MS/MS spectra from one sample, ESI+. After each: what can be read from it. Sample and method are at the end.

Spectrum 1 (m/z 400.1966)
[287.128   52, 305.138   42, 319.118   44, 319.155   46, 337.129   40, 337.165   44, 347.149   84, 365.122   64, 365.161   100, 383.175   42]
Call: Likely formula C19H26O8 ([M+NH4]+, ion C19H30NO8+). (p = 0.95). Eluted at 320 s.
Peaks: 287.128: C17H19O4+; 305.138: C17H21O5+ (C2H9NO3 lost); 319.118: C17H19O6+ (C2H11NO2 lost); 319.155: C18H23O5+ (CH7NO3 lost); 337.129: C17H21O7+ (C2H9NO lost); 337.165: C18H25O6+ (CH5NO2 lost); 347.149: C19H23O6+ (2 H2O + NH3 lost)

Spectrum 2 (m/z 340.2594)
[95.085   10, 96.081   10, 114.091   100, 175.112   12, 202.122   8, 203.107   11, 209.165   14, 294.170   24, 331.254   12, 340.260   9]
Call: Likely formula C18H33N3O3 ([M+H]+, ion C18H34N3O3+). A better scan would help confirm this. (p = 0.83). Eluted at 314 s.
Peaks: 95.085: C7H11+; 96.081: C6H10N+; 114.091: C6H12NO+; 175.112: C12H15O+; 209.165: C12H21N2O+; 340.260: C18H34N3O3+ precursor
Candidates for C18H33N3O3 [M+H]+, with the chance of each: O=C1CCCCCNC(=O)CCCCCNC(=O)CCCCCN1 20%; none of these 80%

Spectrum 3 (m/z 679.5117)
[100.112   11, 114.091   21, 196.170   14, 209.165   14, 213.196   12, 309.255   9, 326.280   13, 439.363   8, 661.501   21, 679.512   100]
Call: Likely formula C36H66N6O6 ([M+H]+, ion C36H67N6O6+). (p = 0.82). Eluted at 321 s.
Peaks: 100.112: C6H14N+; 114.091: C6H12NO+; 196.170: C12H22NO+; 209.165: C12H21N2O+; 213.196: C12H25N2O+; 326.280: C18H36N3O2+; 439.363: C24H47N4O3+; 661.501: C36H65N6O5+ (H2O lost); 679.512: C36H67N6O6+ precursor

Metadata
Source given for the study: environmental samples
MS platform: Q Exactive
Study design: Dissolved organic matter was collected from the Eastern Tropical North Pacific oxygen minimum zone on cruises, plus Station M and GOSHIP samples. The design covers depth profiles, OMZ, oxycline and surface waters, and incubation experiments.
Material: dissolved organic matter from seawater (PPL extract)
Extract: solid phase extraction (PPL), methanol
Method: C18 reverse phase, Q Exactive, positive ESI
Study: Lab ETNP 2017 and 2018
Keywords: DOM, marine metabolomes
